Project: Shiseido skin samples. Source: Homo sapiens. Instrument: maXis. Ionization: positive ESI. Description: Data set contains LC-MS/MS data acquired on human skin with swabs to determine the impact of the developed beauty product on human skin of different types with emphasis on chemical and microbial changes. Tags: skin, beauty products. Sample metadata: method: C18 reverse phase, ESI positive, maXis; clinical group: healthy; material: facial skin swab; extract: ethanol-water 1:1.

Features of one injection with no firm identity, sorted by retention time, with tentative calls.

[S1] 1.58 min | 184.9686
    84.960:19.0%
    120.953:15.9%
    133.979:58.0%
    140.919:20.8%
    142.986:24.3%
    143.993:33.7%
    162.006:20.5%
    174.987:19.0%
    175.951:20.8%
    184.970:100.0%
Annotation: Likely inorganic or metal-containing ion. This scan alone may not settle the call. (p = 0.78)

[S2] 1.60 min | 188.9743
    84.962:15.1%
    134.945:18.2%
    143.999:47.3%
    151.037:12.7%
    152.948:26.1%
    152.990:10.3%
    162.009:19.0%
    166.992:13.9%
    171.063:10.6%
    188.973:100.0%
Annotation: Likely inorganic or metal-containing ion. This scan alone may not settle the call. (p = 0.77)

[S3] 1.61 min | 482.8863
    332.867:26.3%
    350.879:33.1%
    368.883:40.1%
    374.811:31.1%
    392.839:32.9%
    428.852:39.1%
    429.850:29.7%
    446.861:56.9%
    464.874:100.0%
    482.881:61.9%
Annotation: Mass differences fit H2O to 464.874, 2 H2O to 446.861, 3 H2O to 428.852.

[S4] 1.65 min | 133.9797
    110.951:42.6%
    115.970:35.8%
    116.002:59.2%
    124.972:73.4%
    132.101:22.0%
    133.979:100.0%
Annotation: Likely inorganic or metal-containing ion. This scan alone may not settle the call. (p = 0.73)

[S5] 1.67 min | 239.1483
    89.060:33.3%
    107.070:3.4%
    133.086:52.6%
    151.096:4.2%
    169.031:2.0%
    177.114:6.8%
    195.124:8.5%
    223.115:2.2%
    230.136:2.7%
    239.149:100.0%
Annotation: [M+H]+ of C10H22O6, probably pentaethylene glycol, OCCOCCOCCOCCOCCO. Likely class: Organooxygen compounds. (p = 0.86).
Candidates for C10H22O6 [M+H]+, with the chance of each: pentaethylene glycol, OCCOCCOCCOCCOCCO, p=0.86 | something else, p=0.14
Peak formulas, by exact mass: 89.060 C4H9O2+ | 107.070 C4H11O3+ | 133.086 C6H13O3+ | 151.096 C6H15O4+ loss of C4H8O2 | 177.114 C8H17O4+ loss of C2H6O2 | 195.124 C8H19O5+ loss of C2H4O | 239.149 precursor

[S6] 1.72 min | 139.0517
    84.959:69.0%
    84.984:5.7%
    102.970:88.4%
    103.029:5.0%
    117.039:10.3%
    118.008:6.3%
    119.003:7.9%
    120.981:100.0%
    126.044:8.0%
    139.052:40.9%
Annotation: Likely inorganic or metal-containing ion. (p = 0.80)

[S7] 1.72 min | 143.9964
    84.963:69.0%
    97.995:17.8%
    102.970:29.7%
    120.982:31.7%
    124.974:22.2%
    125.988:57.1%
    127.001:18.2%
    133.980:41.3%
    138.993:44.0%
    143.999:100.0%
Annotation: Likely inorganic or metal-containing ion. (p = 0.80)

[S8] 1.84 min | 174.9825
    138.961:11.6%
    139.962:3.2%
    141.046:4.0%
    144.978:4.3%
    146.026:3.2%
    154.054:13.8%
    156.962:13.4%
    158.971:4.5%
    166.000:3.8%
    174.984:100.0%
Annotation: Likely inorganic or metal-containing ion. This scan alone may not settle the call. (p = 0.78)

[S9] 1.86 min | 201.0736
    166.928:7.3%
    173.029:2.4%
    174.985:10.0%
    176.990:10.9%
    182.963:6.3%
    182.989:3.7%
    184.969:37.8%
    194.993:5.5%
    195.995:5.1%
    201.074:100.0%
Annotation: Likely inorganic or metal-containing ion. This scan alone may not settle the call. (p = 0.78)

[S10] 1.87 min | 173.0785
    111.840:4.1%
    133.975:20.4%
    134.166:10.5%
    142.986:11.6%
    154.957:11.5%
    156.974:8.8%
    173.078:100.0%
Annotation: Best ion formula, uncertain: C6H14NaO4+. Another ion of the same compound would help confirm this.

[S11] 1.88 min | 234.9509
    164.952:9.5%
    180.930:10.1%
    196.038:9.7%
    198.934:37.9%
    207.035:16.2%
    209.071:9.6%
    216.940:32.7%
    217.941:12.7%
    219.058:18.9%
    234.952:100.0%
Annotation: Likely inorganic or metal-containing ion. This scan alone may not settle the call. (p = 0.78)

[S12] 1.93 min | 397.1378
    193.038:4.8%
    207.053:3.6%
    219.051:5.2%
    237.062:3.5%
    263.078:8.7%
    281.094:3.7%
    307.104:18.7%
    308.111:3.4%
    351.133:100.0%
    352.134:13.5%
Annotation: Candidate ion formulas, none certain: C13H25N4O8S+ 0.09. Mass differences fit CH2O2 to 351.133.

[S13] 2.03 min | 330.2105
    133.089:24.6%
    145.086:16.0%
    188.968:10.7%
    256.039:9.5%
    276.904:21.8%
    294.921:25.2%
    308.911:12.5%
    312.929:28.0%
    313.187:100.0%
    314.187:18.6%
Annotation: Best ion formula, uncertain: C13H32NO8+. Another ion of the same compound would help confirm this. (p = 0.60).
Peak formulas, by exact mass: 145.086 C7H13O3+ | 313.187 C13H29O8+ loss of NH3

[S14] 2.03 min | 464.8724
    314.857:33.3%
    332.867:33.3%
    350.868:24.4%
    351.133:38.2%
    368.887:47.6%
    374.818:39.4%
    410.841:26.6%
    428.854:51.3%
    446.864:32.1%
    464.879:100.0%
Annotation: Mass differences fit H2O to 446.864, 2 H2O to 428.854, 3 H2O to 410.841.

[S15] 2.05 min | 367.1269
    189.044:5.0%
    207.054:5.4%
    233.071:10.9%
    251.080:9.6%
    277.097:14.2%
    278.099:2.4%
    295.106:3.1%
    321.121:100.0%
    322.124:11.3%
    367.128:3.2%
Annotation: Candidate ion formulas, none certain: C20H19N2O5+ 0.49. Mass differences fit CH2O2 to 321.121.

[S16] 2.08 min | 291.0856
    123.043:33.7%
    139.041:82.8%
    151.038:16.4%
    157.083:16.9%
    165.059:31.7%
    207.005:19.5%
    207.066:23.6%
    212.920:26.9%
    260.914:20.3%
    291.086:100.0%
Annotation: The ion is C15H15O6+.

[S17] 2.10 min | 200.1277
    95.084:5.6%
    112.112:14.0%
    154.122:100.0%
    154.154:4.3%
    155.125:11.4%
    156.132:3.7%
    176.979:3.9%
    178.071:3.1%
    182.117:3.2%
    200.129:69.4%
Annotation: Ion C10H18NO3+, likely [M+H]+ of C10H17NO3; structure open. This scan alone may not settle the call. (p = 0.80).
Candidates for C10H17NO3 [M+H]+, with the chance of each: 1-acetamido-4-methylcyclohexane-1-carboxylic acid, CC(=O)NC1(C(=O)O)CCC(C)CC1, p=0.13 | something else, p=0.87
Peak formulas, by exact mass: 95.084 C7H11+ | 112.112 C7H14N+ loss of C3H4O3 | 154.122 C9H16NO+ loss of CH2O2 | 200.129 precursor

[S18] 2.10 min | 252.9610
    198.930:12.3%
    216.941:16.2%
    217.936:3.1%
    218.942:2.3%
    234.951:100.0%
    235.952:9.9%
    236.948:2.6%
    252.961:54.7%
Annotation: Likely inorganic or metal-containing ion. (p = 0.80)

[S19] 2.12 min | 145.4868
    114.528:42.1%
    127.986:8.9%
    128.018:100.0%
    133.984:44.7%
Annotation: Likely inorganic or metal-containing ion. This scan alone may not settle the call. (p = 0.76)

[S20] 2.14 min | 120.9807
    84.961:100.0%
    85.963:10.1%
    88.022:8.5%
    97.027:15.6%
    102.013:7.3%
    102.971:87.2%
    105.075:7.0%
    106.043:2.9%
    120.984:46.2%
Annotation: Likely inorganic or metal-containing ion. This scan alone may not settle the call. (p = 0.60)

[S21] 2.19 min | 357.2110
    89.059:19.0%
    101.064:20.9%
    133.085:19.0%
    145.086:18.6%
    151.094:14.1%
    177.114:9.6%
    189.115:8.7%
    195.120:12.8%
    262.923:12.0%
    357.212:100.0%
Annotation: Best ion formula, uncertain: C15H33O9+. This scan alone may not settle the call.

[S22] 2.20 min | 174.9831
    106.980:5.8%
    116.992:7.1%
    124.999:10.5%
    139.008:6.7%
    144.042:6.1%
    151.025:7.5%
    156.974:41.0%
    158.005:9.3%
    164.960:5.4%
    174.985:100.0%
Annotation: Likely inorganic or metal-containing ion. This scan alone may not settle the call. (p = 0.73)

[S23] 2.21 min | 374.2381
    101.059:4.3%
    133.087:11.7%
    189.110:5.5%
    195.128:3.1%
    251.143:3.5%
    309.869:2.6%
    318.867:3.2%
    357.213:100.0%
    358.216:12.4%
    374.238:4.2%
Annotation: Best ion formula, uncertain: C15H36NO9+. Another ion of the same compound would help confirm this. (p = 0.66).
Peak formulas, by exact mass: 101.059 C5H9O2+ | 133.087 C6H13O3+ | 189.110 C9H17O4+ | 357.213 C15H33O9+ loss of NH3 | 374.238 precursor

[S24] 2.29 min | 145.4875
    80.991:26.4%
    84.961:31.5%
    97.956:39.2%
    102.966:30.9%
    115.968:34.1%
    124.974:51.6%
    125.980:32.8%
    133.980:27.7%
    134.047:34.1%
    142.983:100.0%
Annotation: Likely inorganic or metal-containing ion. This scan alone may not settle the call. (p = 0.61)

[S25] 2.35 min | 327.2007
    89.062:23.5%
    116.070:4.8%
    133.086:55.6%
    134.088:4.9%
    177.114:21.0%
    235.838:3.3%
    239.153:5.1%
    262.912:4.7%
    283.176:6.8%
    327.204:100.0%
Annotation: Tentatively heptaethylene glycol, OCCOCCOCCOCCOCCOCCOCCO (C14H30O8, [M+H]+). This scan alone may not settle the call. (p = 0.54).
Candidates for C14H30O8 [M+H]+, with the chance of each: heptaethylene glycol, OCCOCCOCCOCCOCCOCCOCCO, p=0.54 | something else, p=0.46
Peak formulas, by exact mass: 89.062 C4H9O2+ | 133.086 C6H13O3+ | 177.114 C8H17O4+ | 283.176 C12H27O7+ loss of C2H4O | 327.204 precursor

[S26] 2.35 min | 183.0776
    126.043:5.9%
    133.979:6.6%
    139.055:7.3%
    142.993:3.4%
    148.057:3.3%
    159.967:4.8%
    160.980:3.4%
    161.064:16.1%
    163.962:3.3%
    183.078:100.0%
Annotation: Likely inorganic or metal-containing ion. This scan alone may not settle the call. (p = 0.73)

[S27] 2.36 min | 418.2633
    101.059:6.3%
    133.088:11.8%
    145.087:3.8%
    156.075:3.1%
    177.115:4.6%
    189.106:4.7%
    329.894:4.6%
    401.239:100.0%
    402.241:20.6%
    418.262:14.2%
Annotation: Best ion formula, uncertain: C17H40NO10+. Another ion of the same compound would help confirm this. (p = 0.89).
Peak formulas, by exact mass: 101.059 C5H9O2+ | 401.239 C17H37O10+ loss of NH3 | 418.262 precursor

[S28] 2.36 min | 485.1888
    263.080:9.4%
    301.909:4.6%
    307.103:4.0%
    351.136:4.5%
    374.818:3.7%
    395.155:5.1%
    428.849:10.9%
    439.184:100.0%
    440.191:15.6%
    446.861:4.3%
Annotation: Candidate ion formulas, none certain: C25H29N2O8+ 0.15. Mass differences fit CH2O2 to 439.184.

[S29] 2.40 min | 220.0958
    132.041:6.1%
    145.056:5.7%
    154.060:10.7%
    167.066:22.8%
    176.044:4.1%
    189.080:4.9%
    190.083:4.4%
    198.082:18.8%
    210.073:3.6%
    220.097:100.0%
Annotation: Best ion formula, uncertain: C12H14NO3+. This scan alone may not settle the call.

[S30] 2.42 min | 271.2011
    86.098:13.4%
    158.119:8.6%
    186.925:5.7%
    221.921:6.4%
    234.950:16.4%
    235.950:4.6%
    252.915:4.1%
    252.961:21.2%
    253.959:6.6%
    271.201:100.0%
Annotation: The ion is C14H27N2O3+. This scan alone may not settle the call.

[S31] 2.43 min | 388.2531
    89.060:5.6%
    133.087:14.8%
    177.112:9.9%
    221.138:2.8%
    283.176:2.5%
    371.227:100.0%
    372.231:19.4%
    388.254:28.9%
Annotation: [M+NH4]+ of C16H34O9, probably Octaethylene glycol, OCCOCCOCCOCCOCCOCCOCCOCCO. Likely class: Organooxygen compounds. (p = 0.89).
Candidates for C16H34O9 [M+NH4]+, with the chance of each: Octaethylene glycol, OCCOCCOCCOCCOCCOCCOCCOCCO, p=0.89 | something else, p=0.11
Peak formulas, by exact mass: 89.060 C4H9O2+ | 133.087 C6H13O3+ | 177.112 C8H17O4+ | 371.227 C16H35O9+ loss of NH3 | 388.254 precursor

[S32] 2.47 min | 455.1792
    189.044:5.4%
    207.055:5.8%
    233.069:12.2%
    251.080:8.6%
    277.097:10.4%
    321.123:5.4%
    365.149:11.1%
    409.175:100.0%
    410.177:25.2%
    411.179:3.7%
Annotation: Likely metal adduct ion. (p = 0.56)

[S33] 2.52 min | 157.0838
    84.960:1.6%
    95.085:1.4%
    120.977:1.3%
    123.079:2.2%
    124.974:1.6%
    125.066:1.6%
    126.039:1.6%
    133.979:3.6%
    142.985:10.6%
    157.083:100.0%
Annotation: Likely inorganic or metal-containing ion. This scan alone may not settle the call. (p = 0.51)

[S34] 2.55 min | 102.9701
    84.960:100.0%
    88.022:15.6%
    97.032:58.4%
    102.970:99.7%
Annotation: Likely inorganic or metal-containing ion. This scan alone may not settle the call. (p = 0.76)
